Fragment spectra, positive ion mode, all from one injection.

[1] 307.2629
79.0545 : 12 C6H7+
81.0702 : 100 C6H9+
93.0701 : 18 C7H9+
95.0857 : 89 C7H11+
107.0858 : 17 C8H11+
109.1014 : 51 C8H13+
121.1012 : 16 C9H13+
123.1169 : 28 C9H15+
135.1172 : 11 C10H15+
137.1328 : 12 C10H17+
149.1328 : 12 C11H17+
243.2113 : 13 C18H27+
261.2209 : 16 C18H29O+
307.2627 : 27 precursor
Assignment: Likely formula C20H34O2 ([M+H]+, ion C20H35O2+). Class: Fatty Acyls. Estimated probability 0.97. Retention time: 0.6 min.

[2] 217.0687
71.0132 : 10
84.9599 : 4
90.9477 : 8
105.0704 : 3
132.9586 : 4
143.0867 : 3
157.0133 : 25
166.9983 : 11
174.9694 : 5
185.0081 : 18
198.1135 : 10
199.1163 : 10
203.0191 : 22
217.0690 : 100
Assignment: Low-mass fragments fit 105.0704 C8H9+. Retention time: 0.7 min.

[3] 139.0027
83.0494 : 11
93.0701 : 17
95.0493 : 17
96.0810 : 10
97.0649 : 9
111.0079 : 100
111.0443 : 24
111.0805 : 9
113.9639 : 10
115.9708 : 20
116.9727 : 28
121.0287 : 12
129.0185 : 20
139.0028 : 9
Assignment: The ion is C6H3O4+. Retention time: 0.7 min.

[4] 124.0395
79.0546 : 1
80.0498 : 7 C5H6N+
81.0575 : 1
81.0702 : 1
82.0653 : 2
82.0736 : 1
96.0446 : 13 C5H6NO+
96.0809 : 3
97.0287 : 1 C5H5O2+
106.0654 : 1
109.0522 : 1
112.0396 : 6
119.0194 : 1
124.0396 : 100 precursor
Assignment: Tentative composition C6H6NO2+. The call may need more than this one scan. Estimated probability 0.59. Retention time: 0.7 min.
Ranked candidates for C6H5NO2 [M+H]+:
  nicotinic acid, O=C(O)c1cccnc1, p=26%
  something else, p=74%

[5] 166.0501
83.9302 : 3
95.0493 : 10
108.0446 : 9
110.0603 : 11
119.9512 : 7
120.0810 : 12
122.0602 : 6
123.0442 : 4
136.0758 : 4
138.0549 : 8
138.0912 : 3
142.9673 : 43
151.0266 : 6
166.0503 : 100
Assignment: Likely formula C8H7NO3 ([M+H]+, ion C8H8NO3+). Retention time: 0.7 min.

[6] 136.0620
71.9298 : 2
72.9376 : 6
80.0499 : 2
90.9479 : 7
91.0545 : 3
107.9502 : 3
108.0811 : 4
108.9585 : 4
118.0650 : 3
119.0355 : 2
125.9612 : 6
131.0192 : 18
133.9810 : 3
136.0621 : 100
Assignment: Tentative composition C5H6N5+. Retention time: 0.8 min.

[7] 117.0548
71.0496 : 63 C4H7O+
72.9374 : 8
73.0288 : 15 C3H5O2+
76.9334 : 7
81.0338 : 12 C5H5O+
90.9479 : 8
93.9463 : 7
94.9436 : 7
99.0443 : 59 C5H7O2+
100.0245 : 100
107.0013 : 8
111.9569 : 9
115.0547 : 14
117.0549 : 30 precursor
Assignment: Likely formula C5H8O3 ([M+H]+, ion C5H9O3+). Estimated probability 0.76. Retention time: 0.8 min.

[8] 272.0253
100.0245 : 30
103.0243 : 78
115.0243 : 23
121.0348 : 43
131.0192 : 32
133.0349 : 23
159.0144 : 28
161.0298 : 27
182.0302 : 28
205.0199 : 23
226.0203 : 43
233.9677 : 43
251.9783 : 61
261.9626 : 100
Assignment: Precursor loses CH2O2 to 226.0203. Retention time: 0.8 min.

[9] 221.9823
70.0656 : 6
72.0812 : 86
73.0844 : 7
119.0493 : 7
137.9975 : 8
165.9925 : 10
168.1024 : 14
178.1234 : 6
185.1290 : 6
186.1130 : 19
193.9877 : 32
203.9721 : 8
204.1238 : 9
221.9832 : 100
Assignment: Precursor loses CO to 193.9877. Retention time: 0.8 min.

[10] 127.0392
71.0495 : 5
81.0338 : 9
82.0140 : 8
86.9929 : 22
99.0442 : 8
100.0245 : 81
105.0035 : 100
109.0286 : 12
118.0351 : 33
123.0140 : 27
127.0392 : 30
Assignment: Tentative composition C6H7O3+. Much of the strong signal is not assigned to this ion. Retention time: 0.8 min.

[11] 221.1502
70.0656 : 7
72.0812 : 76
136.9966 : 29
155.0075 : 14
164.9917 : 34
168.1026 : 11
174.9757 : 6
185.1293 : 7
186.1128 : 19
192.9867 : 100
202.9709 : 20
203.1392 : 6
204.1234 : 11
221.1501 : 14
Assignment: Likely formula C9H20N2O4 ([M+H]+, ion C9H21N2O4+). Retention time: 0.9 min.

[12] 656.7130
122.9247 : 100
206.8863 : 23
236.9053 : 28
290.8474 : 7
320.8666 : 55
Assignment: Likely inorganic or metal-containing ion. Estimated probability 0.80. Retention time: 0.9 min.

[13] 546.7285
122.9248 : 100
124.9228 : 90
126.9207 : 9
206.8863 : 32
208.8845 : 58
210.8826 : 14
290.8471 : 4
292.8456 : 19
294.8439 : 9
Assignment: Likely inorganic or metal-containing ion. Estimated probability 0.80. Retention time: 1.0 min.

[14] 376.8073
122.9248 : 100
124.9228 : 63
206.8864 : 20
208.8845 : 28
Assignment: Likely inorganic or metal-containing ion. Estimated probability 0.80. Retention time: 1.0 min.

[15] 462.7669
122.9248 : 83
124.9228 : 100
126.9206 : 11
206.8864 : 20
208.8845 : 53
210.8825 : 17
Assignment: Likely inorganic or metal-containing ion. Estimated probability 0.80. Retention time: 1.0 min.

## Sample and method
Sample origin: Solanum lycopersicum
MS platform: Q Exactive
Material: Mesocarp
Extract: methanol-water (1:1)
Method: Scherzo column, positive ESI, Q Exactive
Study: Tomato Endophyte Positive Mode
Tags: Tomato, Endophyte
MassIVE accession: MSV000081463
